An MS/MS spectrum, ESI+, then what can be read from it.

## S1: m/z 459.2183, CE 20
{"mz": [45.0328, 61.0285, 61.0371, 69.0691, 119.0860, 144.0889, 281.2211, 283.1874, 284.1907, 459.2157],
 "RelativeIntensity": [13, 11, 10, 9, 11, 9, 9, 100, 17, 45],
 "annotation": ["C2H5O+", "C2H5O2+", "", "C5H9+", "C9H11+", "", "", "C14H28NaO4+", "", "C20H36NaO10+ (precursor)"]}
Call: Best ion formula, uncertain: C20H36NaO10+. RT 10.0 min.

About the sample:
Source: Homo sapiens
Instrument: Bruker TIMS tof MS
Material: urine
Extract: FASP residue (concentrate)
Sample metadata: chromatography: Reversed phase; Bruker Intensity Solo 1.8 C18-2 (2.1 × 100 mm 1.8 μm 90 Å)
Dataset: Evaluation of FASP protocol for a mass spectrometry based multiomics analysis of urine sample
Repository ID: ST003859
